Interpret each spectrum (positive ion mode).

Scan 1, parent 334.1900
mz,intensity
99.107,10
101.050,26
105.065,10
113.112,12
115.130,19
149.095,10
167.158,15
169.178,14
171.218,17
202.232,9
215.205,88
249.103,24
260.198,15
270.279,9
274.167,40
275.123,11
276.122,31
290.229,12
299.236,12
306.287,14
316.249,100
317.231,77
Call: Fragments with one fitting formula: 105.065 C3H9N2O2+. It comes off at 1803 s.

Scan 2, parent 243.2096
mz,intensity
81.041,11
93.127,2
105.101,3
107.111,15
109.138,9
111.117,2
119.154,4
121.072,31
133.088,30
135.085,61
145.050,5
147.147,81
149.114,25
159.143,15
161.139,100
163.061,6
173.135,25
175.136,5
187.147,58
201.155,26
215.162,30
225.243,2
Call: The ion is C18H27+. A better scan would help confirm this. Some main peaks are unassigned, so the spectrum may be mixed. It comes off at 1762 s.

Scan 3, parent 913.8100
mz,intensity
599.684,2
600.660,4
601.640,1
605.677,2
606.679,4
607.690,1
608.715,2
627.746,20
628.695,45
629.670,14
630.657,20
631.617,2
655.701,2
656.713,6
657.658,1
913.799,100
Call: Tentative composition C57H108NaO6+. The selected precursor is its M+2 isotope peak. It comes off at 1774 s.

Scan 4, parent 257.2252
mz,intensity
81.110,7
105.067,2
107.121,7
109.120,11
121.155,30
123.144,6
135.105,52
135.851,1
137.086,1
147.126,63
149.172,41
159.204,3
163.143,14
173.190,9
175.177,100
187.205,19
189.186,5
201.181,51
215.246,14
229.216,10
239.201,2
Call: The ion is C19H29+. A better scan would help confirm this. Some main peaks are unassigned, so the spectrum may be mixed. It comes off at 1763 s.

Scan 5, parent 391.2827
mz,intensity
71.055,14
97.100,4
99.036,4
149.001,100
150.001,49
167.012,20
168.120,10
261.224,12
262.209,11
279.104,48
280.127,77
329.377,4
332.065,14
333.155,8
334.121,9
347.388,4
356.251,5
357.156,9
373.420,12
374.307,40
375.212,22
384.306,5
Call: Tentative composition C24H39O4+. Some main peaks are unassigned, so the spectrum may be mixed. It comes off at 1797 s.

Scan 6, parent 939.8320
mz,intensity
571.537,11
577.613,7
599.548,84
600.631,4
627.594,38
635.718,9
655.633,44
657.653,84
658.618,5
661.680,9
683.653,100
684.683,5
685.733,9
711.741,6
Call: Ion C59H112NaO6+, likely [M+Na]+ of C59H112O6; structure open. A better scan would help confirm this. It comes off at 1825 s.
Fragment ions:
m/z 627.594 C39H79O5+
m/z 655.633 C43H84NaO2+
m/z 683.653 C43H87O5+

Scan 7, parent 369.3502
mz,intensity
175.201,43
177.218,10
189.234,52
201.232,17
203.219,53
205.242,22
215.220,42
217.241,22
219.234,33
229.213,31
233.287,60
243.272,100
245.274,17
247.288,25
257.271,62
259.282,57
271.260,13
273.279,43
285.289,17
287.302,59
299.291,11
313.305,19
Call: The ion is C27H45+. A better scan would help confirm this. Some main peaks are unassigned, so the spectrum may be mixed. It comes off at 1821 s.

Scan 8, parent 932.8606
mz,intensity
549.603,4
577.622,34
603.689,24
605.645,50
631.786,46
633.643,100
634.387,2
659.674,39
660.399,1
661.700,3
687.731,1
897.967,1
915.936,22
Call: Tentative composition C59H114NO6+. A better scan would help confirm this. It comes off at 1767 s.

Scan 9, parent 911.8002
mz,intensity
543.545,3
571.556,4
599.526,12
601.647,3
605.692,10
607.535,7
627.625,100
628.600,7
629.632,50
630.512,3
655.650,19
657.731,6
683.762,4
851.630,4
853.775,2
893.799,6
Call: Ion C57H108NaO6+, likely [M+Na]+ of C57H108O6; structure open. Likely class: Glycerolipids. A better scan would help confirm this. It comes off at 1784 s.
Fragment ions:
m/z 605.692 C43H89+
m/z 627.625 C40H83O4+

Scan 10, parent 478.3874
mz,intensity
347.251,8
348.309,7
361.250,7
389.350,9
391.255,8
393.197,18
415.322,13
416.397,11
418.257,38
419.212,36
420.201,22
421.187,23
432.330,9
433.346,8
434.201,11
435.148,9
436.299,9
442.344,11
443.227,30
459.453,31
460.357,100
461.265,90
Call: Tentative composition C29H52NO4+. A better scan would help confirm this. It comes off at 1838 s.

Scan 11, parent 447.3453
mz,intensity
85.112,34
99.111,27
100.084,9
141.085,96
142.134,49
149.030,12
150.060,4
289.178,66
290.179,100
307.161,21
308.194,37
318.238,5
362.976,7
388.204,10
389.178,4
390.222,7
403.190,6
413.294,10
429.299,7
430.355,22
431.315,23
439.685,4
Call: Tentative composition C28H47O4+. Some main peaks are unassigned, so the spectrum may be mixed. It comes off at 1783 s.

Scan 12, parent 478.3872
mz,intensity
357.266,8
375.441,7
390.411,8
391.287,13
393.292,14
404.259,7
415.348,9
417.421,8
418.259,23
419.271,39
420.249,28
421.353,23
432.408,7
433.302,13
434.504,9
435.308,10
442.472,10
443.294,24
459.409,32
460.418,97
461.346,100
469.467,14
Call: Tentative composition C29H52NO4+. A better scan would help confirm this. It comes off at 1796 s.

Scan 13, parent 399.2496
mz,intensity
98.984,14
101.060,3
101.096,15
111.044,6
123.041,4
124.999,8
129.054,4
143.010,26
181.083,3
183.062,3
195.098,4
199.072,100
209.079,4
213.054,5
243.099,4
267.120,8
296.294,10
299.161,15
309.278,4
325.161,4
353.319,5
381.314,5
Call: Likely Tri(butoxyethyl)phosphate, CCCCOCCOP(=O)(OCCOCCCC)OCCOCCCC (C18H39O7P, [M+H]+). It comes off at 1814 s.
Possible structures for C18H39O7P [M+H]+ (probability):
Tri(butoxyethyl)phosphate, CCCCOCCOP(=O)(OCCOCCCC)OCCOCCCC: 0.89
not listed: 0.11
Fragment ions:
m/z 98.984 H4O4P+
m/z 101.096 C6H13O+
m/z 111.044 C6H7O2+
m/z 124.999 C2H6O4P+
m/z 143.010 C2H8O5P+
m/z 199.072 C6H16O5P+
m/z 299.161 C12H28O6P+ (loss of C6H12O)

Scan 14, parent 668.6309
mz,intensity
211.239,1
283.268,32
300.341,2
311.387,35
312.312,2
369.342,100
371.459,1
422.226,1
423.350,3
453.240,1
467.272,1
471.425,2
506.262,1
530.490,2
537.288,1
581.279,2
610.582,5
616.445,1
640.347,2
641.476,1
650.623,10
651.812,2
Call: Tentative composition C45H82NO2+. A better scan would help confirm this. It comes off at 1766 s.

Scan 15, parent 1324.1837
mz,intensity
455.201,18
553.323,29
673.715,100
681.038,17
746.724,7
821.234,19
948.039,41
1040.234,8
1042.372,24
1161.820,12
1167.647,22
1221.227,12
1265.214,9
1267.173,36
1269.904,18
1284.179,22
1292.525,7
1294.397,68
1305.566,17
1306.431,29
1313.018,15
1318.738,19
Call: Tentative composition C90H156NaO4+. Another ion of the same compound would help confirm this. It comes off at 1760 s.

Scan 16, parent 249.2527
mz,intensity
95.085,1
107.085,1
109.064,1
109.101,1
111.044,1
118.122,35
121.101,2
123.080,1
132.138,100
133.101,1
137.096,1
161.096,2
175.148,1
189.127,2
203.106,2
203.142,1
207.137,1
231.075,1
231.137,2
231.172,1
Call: Fragments with one fitting formula: 132.138 C7H18NO+, 118.122 C6H16NO+. It comes off at 1753 s.

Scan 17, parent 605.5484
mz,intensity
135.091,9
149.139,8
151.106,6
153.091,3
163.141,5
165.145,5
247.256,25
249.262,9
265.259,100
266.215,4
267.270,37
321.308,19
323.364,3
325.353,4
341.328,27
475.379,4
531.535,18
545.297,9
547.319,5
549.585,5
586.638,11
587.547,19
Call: The ion is C39H73O4+. A better scan would help confirm this. It comes off at 1777 s.

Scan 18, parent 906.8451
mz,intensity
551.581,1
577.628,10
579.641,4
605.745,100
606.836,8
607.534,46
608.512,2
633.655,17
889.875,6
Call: Tentative composition C57H112NO6+. It comes off at 1769 s.

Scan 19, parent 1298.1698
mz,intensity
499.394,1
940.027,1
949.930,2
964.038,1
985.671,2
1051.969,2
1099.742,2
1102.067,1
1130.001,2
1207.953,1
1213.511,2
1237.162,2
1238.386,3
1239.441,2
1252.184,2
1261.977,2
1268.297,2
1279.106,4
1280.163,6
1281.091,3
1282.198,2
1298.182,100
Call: The ion is C90H153O4+. Another ion of the same compound would help confirm this. It comes off at 1772 s.

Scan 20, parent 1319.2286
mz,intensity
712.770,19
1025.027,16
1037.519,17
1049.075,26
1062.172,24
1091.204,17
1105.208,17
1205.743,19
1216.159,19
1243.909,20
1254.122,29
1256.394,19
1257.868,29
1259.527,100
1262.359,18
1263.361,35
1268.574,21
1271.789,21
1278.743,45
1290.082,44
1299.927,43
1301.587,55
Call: Tentative composition C90H160NO4+. Another ion of the same compound would help confirm this. It comes off at 1769 s.

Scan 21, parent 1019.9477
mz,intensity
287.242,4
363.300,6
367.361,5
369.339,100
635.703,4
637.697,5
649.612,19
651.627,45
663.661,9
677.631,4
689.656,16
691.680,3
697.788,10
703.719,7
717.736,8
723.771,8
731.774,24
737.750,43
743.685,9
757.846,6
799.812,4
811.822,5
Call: Tentative composition C72H123O2+. A better scan would help confirm this. Some main peaks are unassigned, so the spectrum may be mixed. It comes off at 1760 s.

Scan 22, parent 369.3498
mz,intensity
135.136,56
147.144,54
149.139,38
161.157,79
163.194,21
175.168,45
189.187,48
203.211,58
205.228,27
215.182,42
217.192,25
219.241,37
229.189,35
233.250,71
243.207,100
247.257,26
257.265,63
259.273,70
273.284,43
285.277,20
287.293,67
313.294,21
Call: Tentative composition C27H45+. A better scan would help confirm this. Some main peaks are unassigned, so the spectrum may be mixed. It comes off at 1764 s.

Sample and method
MS platform: LTQ Velos ETD
Preparation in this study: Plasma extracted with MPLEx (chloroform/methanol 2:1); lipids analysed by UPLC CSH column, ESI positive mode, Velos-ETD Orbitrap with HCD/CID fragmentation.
Run type: pooled QC
Method: LC-MS/MS lipidomics, positive mode
Study: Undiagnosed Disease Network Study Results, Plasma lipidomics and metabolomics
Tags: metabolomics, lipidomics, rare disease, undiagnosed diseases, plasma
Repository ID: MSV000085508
